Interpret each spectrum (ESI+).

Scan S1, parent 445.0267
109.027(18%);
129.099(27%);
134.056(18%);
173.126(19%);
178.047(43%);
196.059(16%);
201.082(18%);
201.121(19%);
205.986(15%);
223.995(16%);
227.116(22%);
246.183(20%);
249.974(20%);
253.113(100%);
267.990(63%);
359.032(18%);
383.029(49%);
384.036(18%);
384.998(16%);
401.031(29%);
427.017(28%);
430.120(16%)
Losses from the precursor: H2O to 427.017. Retention time: 140 s.

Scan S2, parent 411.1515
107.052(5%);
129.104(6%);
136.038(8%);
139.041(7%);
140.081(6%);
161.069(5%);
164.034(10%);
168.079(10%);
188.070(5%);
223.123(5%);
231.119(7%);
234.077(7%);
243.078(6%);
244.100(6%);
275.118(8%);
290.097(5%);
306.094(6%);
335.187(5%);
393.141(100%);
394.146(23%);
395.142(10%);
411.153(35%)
Losses from the precursor: H2O to 393.141. Formula candidates: C20H22F3N2O4+, score 0.72; C17H23N4O8+, score 0.22. The first would be C20H21F3N2O4 as [M+H]+. If C20H22F3N2O4+: peaks explained: 393.141 C20H20F3N2O3+, 234.077 C12H12NO4+, 139.041 C4H8FO4+, 129.104 C6H13N2O+, 107.052 C4H8FO2+. Retention time: 150 s.

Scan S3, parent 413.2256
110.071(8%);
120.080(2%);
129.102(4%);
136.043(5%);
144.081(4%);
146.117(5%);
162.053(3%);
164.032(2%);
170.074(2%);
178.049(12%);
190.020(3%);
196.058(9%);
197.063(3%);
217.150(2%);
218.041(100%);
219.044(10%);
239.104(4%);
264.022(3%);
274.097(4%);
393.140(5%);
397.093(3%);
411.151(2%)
Not annotated. Retention time: 136 s.

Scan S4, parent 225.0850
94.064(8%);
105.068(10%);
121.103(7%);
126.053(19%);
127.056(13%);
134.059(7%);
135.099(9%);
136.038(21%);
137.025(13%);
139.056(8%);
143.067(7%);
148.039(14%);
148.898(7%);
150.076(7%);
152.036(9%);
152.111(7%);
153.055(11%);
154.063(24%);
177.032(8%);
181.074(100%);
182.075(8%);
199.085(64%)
Formula candidates: C10H13N2O4+, score 0.16. Retention time: 208 s.

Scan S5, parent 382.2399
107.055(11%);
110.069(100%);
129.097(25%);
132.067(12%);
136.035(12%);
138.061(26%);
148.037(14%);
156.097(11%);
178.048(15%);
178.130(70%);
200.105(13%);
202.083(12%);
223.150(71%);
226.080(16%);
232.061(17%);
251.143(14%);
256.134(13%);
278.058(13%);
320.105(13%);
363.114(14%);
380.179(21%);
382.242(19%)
Tentative composition C18H32N5O4+. This scan alone may not settle the call. Estimated probability 0.73. Retention time: 135 s.
Peak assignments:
  132.067 C5H10NO3+
  148.037 C3H6N3O4+
  178.130 C5H16N5O2+
  202.083 C7H12N3O4+
  226.080 C9H12N3O4+
  256.134 C16H18NO2+
  382.242 C18H32N5O4+ (precursor)
Possible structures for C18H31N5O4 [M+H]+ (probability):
  CC(C)CC(NC(=O)C(CC(C)C)NC(=O)C(N)Cc1cnc[nH]1)C(=O)O (9%)
  CCC(C)C(NC(=O)C(NC(=O)C(N)Cc1cnc[nH]1)C(C)CC)C(=O)O (9%)
  CC(C)CC(N)C(=O)NC(Cc1cnc[nH]1)C(=O)NC(CC(C)C)C(=O)O (8%)
  CCC(C)C(NC(=O)C(N)Cc1cnc[nH]1)C(=O)NC(CC(C)C)C(=O)O (7%)
  CCC(C)C(NC(=O)C(Cc1cnc[nH]1)NC(=O)C(N)CC(C)C)C(=O)O (5%)
  something else (62%)

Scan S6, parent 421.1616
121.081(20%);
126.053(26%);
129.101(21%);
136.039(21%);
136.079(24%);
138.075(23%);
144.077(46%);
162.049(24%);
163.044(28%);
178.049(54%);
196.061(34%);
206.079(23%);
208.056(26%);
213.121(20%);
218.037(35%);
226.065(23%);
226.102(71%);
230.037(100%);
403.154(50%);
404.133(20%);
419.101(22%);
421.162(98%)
Losses from the precursor: NH3 to 404.133, H2O to 403.154. Formula candidates: C17H29N2O8S+, score 0.18. Retention time: 117 s.

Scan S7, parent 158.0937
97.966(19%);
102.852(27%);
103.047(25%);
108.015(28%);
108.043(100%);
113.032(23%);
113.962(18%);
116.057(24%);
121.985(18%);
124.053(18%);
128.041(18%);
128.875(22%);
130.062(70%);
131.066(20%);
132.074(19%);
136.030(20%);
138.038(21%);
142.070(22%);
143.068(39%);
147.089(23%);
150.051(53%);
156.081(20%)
Losses from the precursor: C2H4 to 130.062. Retention time: 135 s.

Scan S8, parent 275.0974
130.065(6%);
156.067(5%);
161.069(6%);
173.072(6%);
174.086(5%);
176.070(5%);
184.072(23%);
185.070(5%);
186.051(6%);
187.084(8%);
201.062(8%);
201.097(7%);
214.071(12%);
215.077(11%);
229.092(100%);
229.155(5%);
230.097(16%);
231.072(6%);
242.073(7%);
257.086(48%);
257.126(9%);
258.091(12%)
Tentative composition C12H16N2NaO4+. Another ion of the same compound would help confirm this. Retention time: 226 s.

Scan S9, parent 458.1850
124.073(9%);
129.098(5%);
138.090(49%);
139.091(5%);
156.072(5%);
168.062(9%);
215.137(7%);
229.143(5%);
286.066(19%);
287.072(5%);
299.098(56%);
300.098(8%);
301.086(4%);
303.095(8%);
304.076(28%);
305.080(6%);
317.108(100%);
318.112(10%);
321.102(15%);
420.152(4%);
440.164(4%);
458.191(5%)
No confident match or formula. Retention time: 224 s.

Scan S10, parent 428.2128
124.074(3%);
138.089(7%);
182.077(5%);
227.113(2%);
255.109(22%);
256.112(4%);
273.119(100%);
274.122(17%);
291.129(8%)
The ion is C23H30N3O5+. Some main peaks are unassigned, so the spectrum may be mixed. Retention time: 221 s.

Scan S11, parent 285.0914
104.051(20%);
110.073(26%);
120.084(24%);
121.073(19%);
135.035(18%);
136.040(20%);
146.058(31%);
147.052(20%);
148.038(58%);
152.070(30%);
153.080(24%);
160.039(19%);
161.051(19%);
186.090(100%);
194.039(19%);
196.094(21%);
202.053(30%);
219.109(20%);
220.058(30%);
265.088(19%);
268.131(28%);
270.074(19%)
Losses from the precursor: HF to 265.088. Formula candidates: C12H17N2O4S+, score 0.20. Retention time: 165 s.

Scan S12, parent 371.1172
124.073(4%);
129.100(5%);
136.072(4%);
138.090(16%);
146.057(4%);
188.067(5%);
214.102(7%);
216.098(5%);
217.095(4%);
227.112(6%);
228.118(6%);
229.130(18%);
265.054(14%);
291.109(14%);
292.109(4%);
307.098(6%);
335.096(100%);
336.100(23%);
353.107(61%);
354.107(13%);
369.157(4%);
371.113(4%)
Losses from the precursor: H2O to 353.107, 2 H2O to 335.096. Retention time: 230 s.

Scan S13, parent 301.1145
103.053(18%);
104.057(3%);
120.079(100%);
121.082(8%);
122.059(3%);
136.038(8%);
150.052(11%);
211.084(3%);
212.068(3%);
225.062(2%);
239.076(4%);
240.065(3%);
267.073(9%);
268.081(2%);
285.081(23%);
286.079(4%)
Likely formula C16H16N2O4 ([M+H]+, ion C16H17N2O4+). This scan alone may not settle the call. Estimated probability 0.78. Retention time: 216 s.
Peak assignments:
  103.053 C8H7+
  120.079 C8H10N+
  136.038 C7H6NO2+

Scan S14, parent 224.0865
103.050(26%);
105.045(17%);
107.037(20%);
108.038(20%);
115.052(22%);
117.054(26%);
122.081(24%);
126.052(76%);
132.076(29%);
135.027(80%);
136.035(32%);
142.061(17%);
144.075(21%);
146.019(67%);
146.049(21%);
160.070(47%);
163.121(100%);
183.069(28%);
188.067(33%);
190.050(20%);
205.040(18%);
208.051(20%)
Losses from the precursor: 2 H2O to 188.067, CH2O2 + H2O to 160.070. Low-mass fragments fit 117.054 C5H9O3+. Retention time: 132 s.

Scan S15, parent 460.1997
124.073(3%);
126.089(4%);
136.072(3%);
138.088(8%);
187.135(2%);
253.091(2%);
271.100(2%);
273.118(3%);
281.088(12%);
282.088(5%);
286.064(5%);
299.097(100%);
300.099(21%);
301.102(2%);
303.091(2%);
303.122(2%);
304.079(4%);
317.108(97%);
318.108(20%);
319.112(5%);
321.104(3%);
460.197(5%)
No confident match or formula. Retention time: 229 s.

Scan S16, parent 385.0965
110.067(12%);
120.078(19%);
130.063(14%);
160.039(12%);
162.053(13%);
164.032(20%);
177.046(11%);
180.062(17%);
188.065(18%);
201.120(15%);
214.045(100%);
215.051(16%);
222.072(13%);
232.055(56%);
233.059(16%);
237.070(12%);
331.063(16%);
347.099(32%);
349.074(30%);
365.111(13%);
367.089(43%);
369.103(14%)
Losses from the precursor: H2O to 367.089, 2 H2O to 349.074, 3 H2O to 331.063. Formula candidates: C14H17N4O9+, score 0.10. Retention time: 231 s.

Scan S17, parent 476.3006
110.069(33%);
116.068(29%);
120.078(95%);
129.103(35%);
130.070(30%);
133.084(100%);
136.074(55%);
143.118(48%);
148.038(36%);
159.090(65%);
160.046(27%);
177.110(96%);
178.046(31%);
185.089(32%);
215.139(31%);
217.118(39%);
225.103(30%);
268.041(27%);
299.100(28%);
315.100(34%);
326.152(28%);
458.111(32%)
Tentative composition C20H46NO11+. This scan alone may not settle the call. Retention time: 219 s.

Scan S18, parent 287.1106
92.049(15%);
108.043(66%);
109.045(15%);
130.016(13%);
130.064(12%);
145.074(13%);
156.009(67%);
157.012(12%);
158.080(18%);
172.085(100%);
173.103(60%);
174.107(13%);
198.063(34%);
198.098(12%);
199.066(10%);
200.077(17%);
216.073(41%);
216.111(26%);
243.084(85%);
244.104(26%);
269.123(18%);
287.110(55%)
Losses from the precursor: HNCO to 244.104. Retention time: 214 s.

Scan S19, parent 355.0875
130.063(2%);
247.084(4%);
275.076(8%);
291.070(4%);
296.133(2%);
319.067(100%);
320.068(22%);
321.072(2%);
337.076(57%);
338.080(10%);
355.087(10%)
Losses from the precursor: H2O to 337.076, 2 H2O to 319.067. Formula candidates: C16H17ClFN2O4+, score 0.31. Retention time: 221 s.

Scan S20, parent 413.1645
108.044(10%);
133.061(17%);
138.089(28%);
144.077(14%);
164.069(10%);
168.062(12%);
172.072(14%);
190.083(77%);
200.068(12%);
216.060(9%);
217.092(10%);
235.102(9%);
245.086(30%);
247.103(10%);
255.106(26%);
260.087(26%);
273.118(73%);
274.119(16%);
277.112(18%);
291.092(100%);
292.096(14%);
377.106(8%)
Formula candidates: C21H25N4O3S+, score 0.21. Retention time: 227 s.

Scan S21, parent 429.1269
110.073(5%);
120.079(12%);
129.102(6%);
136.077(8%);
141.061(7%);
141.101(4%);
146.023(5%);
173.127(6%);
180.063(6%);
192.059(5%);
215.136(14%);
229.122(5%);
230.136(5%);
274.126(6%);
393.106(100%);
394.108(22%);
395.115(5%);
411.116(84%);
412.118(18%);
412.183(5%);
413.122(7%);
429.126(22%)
Losses from the precursor: H2O to 411.116, 2 H2O to 393.106. Retention time: 203 s.

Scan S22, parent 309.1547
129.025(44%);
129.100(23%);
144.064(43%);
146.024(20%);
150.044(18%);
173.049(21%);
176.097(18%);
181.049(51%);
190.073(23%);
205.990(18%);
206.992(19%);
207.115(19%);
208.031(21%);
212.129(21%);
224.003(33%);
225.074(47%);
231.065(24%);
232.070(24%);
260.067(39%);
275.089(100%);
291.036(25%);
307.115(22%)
Unassigned. Retention time: 143 s.

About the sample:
Sample origin: Homo sapiens
MS platform: maXis
Study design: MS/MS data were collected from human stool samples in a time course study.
Method: maXis instrument, MS/MS
Material: stool
Project: Human Stool Study from Human Stool
Repository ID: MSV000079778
